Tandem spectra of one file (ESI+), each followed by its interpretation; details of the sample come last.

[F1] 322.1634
high [> 20 %]: 192.1017 [C11H14NO2+]	290.1381 [C16H20NO4+ (loss of CH4O)]	322.1645 [C17H24NO5+ precursor]
mid [5–20 %]: 173.1199	216.1025 [C13H14NO2+]	217.1092 [C13H15NO2+•]	218.1172 [C13H16NO2+]	244.0971 [C14H14NO3+ (loss of C3H10O2)]	272.1287 [C16H18NO3+ (loss of CH6O2)]	291.1430
low [≤ 5 %]: 70.0882	188.1061 [C12H14NO+]	246.1470	267.2890
Interpretation: Ion formula probably C17H24NO5+. (p = 0.68). Retention time: 1.7 min.

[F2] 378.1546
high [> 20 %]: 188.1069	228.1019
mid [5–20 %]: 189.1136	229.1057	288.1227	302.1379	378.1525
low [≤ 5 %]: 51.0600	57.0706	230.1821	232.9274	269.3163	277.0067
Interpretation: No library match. Formula candidates: C19H24NO7+ (82% of fragment height). Assuming C19H24NO7+: assigned ions: 302.1379 C17H20NO4+, 288.1227 C16H18NO4+, 228.1019 C14H14NO2+, 188.1069 C12H14NO+. Retention time: 1.7 min.

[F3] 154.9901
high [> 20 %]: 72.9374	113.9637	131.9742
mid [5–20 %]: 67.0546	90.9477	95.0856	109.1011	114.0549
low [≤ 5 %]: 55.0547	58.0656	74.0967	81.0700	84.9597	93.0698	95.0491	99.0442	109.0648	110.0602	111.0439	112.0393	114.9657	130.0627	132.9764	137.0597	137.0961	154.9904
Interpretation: Likely inorganic or metal-containing ion. (p = 0.80). Retention time: 1.7 min.

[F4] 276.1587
high [> 20 %]: 276.1589 [C16H22NO3+ precursor]
mid [5–20 %]: 248.1280 [C14H18NO3+ (loss of C2H4)]
low [≤ 5 %]: 57.0706 [C4H9+]	186.1281 [C13H16N+ (loss of C3H6O3)]	202.0840	203.1295	210.9501	220.0972 [C12H14NO3+ (loss of C4H8)]	230.1182 [C14H16NO2+ (loss of C2H6O)]	235.1689	249.1324
Interpretation: Ion formula probably C16H22NO3+. (p = 0.67). Retention time: 1.7 min.

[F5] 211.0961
high [> 20 %]: 105.0335 [C7H5O+]	149.0598 [C9H9O2+ (loss of C2H6O2)]
mid [5–20 %]: 87.0442 [C4H7O2+]	89.0598 [C4H9O2+]	106.0369	150.0635	168.0768
low [≤ 5 %]: 59.0497	70.0654	80.9481	81.0704	88.9527	95.0491	95.0858	99.0441	107.0855	109.1012	118.0499	133.0857	152.0067	152.0705	175.0967	186.9657	193.1218	195.1228	211.0944 [C11H15O4+ precursor]
Interpretation: [M+H]+ of C11H14O4; a weak lead is 2-(2-Hydroxyethoxy)ethyl benzoate, O=C(OCCOCCO)c1ccccc1 or something close to it. Class: Benzene and substituted derivatives. (p = 0.52). Retention time: 1.7 min.
Chance of each structure for C11H14O4 [M+H]+: 2-(2-Hydroxyethoxy)ethyl benzoate, O=C(OCCOCCO)c1ccccc1, p=0.43 | not listed, p=0.57

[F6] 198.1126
high [> 20 %]: 74.0967 [C4H12N+]	106.9919	125.0025	152.1071 [C9H14NO+ (loss of CH2O2)]	158.0029	176.0136	180.1019 [C10H14NO2+ (loss of H2O)]	198.1125 [C10H16NO3+ precursor]
mid [5–20 %]: 69.0703 [C5H9+]	83.0856 [C6H11+]	95.0492 [C6H7O+]	100.0759 [C5H10NO+ (loss of C5H6O2)]	111.1167 [C8H15+ (loss of C2HNO3)]	121.1011 [C9H13+ (loss of CH3NO3)]	123.0804 [C8H11O+ (loss of C2H5NO2)]	126.9553	140.0470	153.1106	174.9851	181.0868 [C10H13O3+ (loss of NH3)]	181.1054
low [≤ 5 %]: 55.0548	67.0546	81.0702	93.0698	95.0853	97.0076	97.0647	107.0855	123.0432 [C7H7O2+ (loss of C3H9NO)]	137.0964	139.0754	144.9659	151.0388	151.0988	181.1210
Interpretation: C10H16NO3+; most likely C10H15NO3 as [M+H]+. No structure assigned. (p = 0.83). Retention time: 1.7 min.

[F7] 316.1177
high [> 20 %]: 149.0598 [C9H9O2+]	240.1019 [C15H14NO2+ (loss of C2H4O3)]	272.1278 [C16H18NO3+ (loss of CO2)]
mid [5–20 %]: 105.0336 [C7H5O+]	150.0632	241.1052	273.1311	316.1176 [C17H18NO5+ precursor]
low [≤ 5 %]: 106.0369	212.1070	284.0916
Interpretation: C17H18NO5+; most likely C17H17NO5 as [M+H]+. No structure assigned. (p = 0.89). Retention time: 1.7 min.

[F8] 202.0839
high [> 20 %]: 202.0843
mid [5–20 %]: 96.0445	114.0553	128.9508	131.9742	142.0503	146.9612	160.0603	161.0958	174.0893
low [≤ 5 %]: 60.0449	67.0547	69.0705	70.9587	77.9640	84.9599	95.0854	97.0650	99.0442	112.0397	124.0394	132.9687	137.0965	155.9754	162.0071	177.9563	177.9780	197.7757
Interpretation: Ion formula C10H13NNaO2+; adduct and structure open. This ion alone may not settle the call. Retention time: 1.7 min.

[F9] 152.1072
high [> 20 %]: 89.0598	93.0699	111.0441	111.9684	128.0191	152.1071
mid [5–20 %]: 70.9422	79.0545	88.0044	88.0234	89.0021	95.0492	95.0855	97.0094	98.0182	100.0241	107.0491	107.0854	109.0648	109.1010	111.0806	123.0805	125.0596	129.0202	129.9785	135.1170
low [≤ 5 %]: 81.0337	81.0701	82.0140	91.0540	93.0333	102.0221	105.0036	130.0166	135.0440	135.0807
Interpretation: Ion formula probably C9H14NO+. Some main peaks are unassigned, so the spectrum may be mixed. Retention time: 1.7 min.

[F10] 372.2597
high [> 20 %]: 73.0472	89.0598 [C4H9O2+]	91.0574	103.0391 [C4H7O3+]	133.0859 [C6H13O3+]	285.0093	327.1995 [C14H31O8+ (loss of C2H7N)]
mid [5–20 %]: 73.0287 [C3H5O2+]	90.9767	147.0652 [C6H11O4+]	177.1128 [C8H17O4+]	268.9770	286.0087	355.0717
low [≤ 5 %]: 58.0491	159.0751	213.0737	273.1031	299.0605
Interpretation: C16H38NO8+; most likely C16H34O8 as [M+NH4]+. No structure assigned. (p = 0.84). Retention time: 1.7 min.

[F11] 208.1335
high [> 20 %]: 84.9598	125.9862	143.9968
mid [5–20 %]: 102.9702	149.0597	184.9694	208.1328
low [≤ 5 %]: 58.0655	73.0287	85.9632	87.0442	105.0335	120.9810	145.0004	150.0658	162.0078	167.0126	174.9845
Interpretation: Ion formula probably C12H18NO2+. Some main peaks are unassigned, so the spectrum may be mixed. Retention time: 1.7 min.

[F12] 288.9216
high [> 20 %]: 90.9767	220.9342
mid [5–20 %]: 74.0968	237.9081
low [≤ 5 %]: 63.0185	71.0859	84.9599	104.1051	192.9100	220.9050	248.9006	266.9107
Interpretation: Likely inorganic or metal-containing ion. (p = 0.80). Retention time: 1.7 min.

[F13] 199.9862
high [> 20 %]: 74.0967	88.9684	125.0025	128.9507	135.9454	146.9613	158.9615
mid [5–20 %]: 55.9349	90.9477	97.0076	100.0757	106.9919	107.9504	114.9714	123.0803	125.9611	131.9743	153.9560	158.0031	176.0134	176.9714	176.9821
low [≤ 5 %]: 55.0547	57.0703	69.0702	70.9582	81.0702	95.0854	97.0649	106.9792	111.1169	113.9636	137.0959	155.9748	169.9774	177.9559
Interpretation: Likely inorganic or metal-containing ion. (p = 0.80). Retention time: 1.8 min.

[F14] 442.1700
high [> 20 %]: 178.0864 [C10H12NO2+]
mid [5–20 %]: 73.0289 [C3H5O2+]	89.0599 [C4H9O2+]	177.0785 [C10H11NO2+•]	179.0898	219.0295 [C11H7O5+]	247.0599 [C13H11O5+]	366.1540 [C18H24NO7+ (loss of C2H4O3)]	398.1809 [C19H28NO8+ (loss of CO2)]
low [≤ 5 %]: 90.9768	114.0547	132.1133	133.0852	199.7850	209.1057	210.1146	226.1072 [C11H16NO4+]	360.8286	387.9176	442.1683 [C20H28NO10+ precursor]
Interpretation: Ion formula probably C20H28NO10+. (p = 0.68). Retention time: 1.8 min.

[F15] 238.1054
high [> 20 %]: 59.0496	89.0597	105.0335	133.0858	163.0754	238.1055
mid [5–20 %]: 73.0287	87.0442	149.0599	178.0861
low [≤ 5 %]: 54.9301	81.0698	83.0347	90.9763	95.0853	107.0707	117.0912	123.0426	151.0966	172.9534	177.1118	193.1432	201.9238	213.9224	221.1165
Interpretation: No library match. No formula scored well. Low-mass fragments fit 89.0597 C4H9O2+, 87.0442 C4H7O2+, 73.0287 C3H5O2+, 59.0496 C3H7O+. Often a marker: 89.0597 (polyethylene glycol unit); isomers are possible. Retention time: 1.8 min.

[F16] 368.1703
high [> 20 %]: 131.0339 [C5H7O4+]	159.0653 [C7H11O4+]	164.1071 [C10H14NO+]	207.1208	272.0917 [C15H14NO4+ (loss of C3H12O3)]	304.1176 [C16H18NO5+ (loss of C2H8O2)]	350.1601 [C18H24NO6+ (loss of H2O)]
mid [5–20 %]: 113.0231 [C5H5O3+]	145.0494 [C6H9O4+]	160.0687	165.1103	206.1176 [C12H16NO2+]	244.0968	305.1205	318.1329 [C17H20NO5+ (loss of CH6O2)]	351.1627	368.1699 [C18H26NO7+ precursor]
low [≤ 5 %]: 127.0387	134.1230	136.0759 [C8H10NO+]	148.0755	155.0341	163.0998	187.0599	191.0927	192.0970	204.1022	208.1234	254.0811	262.1075	268.0757	270.1123	273.0948	290.1019	319.1364	322.1632
Interpretation: C18H26NO7+; most likely C18H25NO7 as [M+H]+. No structure assigned. (p = 0.84). Retention time: 1.8 min.

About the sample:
Sample origin: Homo sapiens
MS platform: Q Exactive
Run details: run type: standard; method: C18 reverse phase, positive ESI, Q Exactive; extract: ethanol-water (9:1)
